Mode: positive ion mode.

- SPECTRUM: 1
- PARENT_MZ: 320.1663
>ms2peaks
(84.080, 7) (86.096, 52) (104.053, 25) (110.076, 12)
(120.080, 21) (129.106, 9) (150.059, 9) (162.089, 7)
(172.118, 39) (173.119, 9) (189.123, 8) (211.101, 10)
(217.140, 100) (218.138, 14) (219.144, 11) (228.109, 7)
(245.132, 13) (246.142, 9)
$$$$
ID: Ion formula probably C13H26N3O4S+. A better scan would help confirm this. Some main peaks are unassigned, so the spectrum may be mixed. Retention time: 0.9 min.

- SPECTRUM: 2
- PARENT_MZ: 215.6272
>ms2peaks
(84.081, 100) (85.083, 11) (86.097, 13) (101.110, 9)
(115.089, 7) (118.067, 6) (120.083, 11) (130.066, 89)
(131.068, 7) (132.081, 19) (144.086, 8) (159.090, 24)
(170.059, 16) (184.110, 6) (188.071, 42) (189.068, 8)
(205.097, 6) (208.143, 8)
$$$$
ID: No formula scored well. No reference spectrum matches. Retention time: 1.0 min.

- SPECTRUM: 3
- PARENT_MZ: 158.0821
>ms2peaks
(84.046, 100)(C4H6NO+ loss of C3H6O2) (85.050, 7) (105.021, 3) (130.050, 4)(C5H8NO3+ loss of C2H4)
(130.088, 4) (141.961, 3) (158.083, 83)(precursor)
$$$$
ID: Ion formula C7H12NO3+; adduct and structure open. A better scan would help confirm this. Retention time: 1.0 min.
Chance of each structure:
  ethyl (2R)-5-hydroxy-3,4-dihydro-2H-pyrrole-2-carboxylate, CCOC(=O)C1CCC(=O)N1 as [M+H]+ (0.14)
  4-amino-5-ethoxy-5-oxopentanoic acid, CCOC(=O)C(N)CCC(=O)O as [M+H-H2O]+ (0.08)
  Poly(gamma-ethyl L-glutamate), CCOC(=O)CCC(N)C(=O)O as [M+H-H2O]+ (0.04)
  other (0.74)

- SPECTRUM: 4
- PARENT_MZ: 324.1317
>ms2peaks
(84.080, 6) (85.028, 20)(C4H5O2+) (86.095, 6) (110.072, 4)(C5H8N3+)
(120.082, 27)(C8H10N+) (129.104, 8)(C6H13N2O+) (131.083, 5)(C5H11N2O2+) (136.062, 100)(C5H6N5+)
(137.065, 5) (141.055, 19)(C7H9O3+) (166.086, 6) (183.151, 5)
(189.078, 21)(C9H9N4O+) (211.143, 12) (213.125, 22)(C10H17N2O3+) (219.150, 14)(C11H17N5+•)
(223.108, 12)(C11H15N2O3+) (244.133, 6)
$$$$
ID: C13H18N5O5+; most likely C13H17N5O5 as [M+H]+. No structure assigned. Likely class: Purine nucleosides. Retention time: 1.1 min.
Chance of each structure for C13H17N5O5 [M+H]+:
  CCC(=O)OC1C(O)C(CO)OC1n1cnc2c(N)ncnc21 (0.17)
  CCOC1OC2C(CO)OC(n3cnc4c(N)ncnc43)C2O1 (0.12)
  other (0.71)

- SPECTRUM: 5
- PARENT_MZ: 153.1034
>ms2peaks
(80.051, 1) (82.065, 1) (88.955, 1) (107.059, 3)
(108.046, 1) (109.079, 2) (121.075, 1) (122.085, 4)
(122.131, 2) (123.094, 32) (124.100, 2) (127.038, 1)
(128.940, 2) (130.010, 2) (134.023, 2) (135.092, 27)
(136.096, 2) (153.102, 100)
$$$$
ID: Ion formula C8H13N2O+; adduct and structure open. A better scan would help confirm this. Retention time: 1.1 min.

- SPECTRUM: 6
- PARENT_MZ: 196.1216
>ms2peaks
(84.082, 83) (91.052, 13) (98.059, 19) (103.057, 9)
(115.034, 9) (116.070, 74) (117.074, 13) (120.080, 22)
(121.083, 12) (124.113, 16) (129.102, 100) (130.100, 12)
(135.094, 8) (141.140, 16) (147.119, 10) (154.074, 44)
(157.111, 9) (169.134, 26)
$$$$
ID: Low-mass fragments fit 124.113 C8H14N+. No formula scored well. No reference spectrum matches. Retention time: 1.7 min.

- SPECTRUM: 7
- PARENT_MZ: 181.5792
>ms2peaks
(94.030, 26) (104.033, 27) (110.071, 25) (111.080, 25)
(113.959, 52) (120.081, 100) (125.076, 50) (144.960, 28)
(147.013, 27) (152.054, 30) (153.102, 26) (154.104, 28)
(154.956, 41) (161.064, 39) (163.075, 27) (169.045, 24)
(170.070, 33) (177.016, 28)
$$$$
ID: No formula scored well. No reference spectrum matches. Retention time: 1.8 min.

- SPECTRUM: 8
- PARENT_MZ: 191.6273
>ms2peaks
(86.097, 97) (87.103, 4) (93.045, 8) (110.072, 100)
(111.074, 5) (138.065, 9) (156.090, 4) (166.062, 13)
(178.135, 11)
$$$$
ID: No formula scored well. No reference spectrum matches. Retention time: 2.2 min.

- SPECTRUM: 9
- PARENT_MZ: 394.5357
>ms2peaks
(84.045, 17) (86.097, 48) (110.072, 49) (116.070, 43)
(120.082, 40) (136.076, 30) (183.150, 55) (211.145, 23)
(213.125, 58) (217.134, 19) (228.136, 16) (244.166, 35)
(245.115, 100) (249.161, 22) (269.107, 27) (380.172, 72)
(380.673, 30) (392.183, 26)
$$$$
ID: Low-mass fragments fit 120.082 C8H10N+, 116.070 C5H10NO2+, 86.097 C5H12N+, 84.045 C4H6NO+. No formula scored well. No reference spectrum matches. Retention time: 2.2 min.

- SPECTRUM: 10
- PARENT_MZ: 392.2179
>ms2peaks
(84.081, 11)(C5H10N+) (86.097, 50)(C5H12N+) (110.072, 21)(C5H8N3+) (116.071, 86)(C5H10NO2+)
(120.082, 37)(C8H10N+) (136.077, 100)(C8H10NO+) (185.167, 18)(C10H21N2O+) (209.094, 11)(C10H13N2O3+)
(213.125, 13)(C10H17N2O3+) (213.158, 12) (223.107, 11)(C11H15N2O3+) (244.165, 14)(C11H22N3O3+)
(245.115, 49)(C10H17N2O5+) (249.161, 87)(C14H21N2O2+) (250.164, 13) (277.156, 30)(C15H21N2O3+)
(279.137, 14) (380.173, 15)
$$$$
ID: C20H30N3O5+; most likely C20H29N3O5 as [M+H]+. No structure assigned. Likely class: Carboxylic acids and derivatives. Retention time: 2.3 min.
Chance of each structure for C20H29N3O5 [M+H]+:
  Leu-Tyr-Pro, CC(C)CC(N)C(=O)NC(Cc1ccc(O)cc1)C(=O)N1CCCC1C(=O)O (0.20)
  Ile-Tyr-Pro, CCC(C)C(N)C(=O)NC(Cc1ccc(O)cc1)C(=O)N1CCCC1C(=O)O (0.11)
  other (0.69)

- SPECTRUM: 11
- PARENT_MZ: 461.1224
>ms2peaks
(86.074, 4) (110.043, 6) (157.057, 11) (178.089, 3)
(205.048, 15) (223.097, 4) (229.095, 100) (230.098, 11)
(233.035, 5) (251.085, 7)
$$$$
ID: Formula candidates: C18H25N2O10S+ (score 0.13, explains 79%). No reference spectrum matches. Retention time: 2.5 min.

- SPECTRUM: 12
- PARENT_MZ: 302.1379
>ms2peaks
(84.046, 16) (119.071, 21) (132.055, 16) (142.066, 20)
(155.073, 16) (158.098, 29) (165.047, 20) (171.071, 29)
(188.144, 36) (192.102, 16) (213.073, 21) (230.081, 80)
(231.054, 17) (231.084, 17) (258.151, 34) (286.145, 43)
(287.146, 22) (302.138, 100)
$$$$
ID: Ion formula C15H21NNaO4+; adduct and structure open. This ion alone may not settle the call. Retention time: 3.1 min.

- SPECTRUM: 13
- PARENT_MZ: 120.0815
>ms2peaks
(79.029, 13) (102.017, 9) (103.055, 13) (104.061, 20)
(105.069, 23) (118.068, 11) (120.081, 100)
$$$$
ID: Ion formula C8H10N+; adduct and structure open. A better scan would help confirm this. Retention time: 3.3 min.

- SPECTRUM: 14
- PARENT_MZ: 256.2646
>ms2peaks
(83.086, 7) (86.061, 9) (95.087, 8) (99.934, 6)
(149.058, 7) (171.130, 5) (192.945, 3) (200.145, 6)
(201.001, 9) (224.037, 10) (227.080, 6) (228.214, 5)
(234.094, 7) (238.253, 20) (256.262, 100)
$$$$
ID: Ion formula probably C16H34NO+. A better scan would help confirm this. Retention time: 4.1 min.

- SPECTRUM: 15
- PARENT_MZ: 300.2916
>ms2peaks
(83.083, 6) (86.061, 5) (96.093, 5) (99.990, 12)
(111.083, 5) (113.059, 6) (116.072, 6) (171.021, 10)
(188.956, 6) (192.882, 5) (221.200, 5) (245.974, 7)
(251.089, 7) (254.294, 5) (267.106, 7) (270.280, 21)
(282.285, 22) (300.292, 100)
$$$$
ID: Ion formula C18H38NO2+; adduct and structure open. A better scan would help confirm this. Retention time: 4.3 min.

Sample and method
Study organism: Homo sapiens
Instrument: maXis
This injection: material: culture supernatant; method: C18 reverse phase, positive ESI, maXis Impact HD; setting: anaerobic; strain: Coprobacillus sp. D6 (29 1); extract: SPE, 100% methanol elution; medium: tryptic soy broth
Project: HMP cultures full set
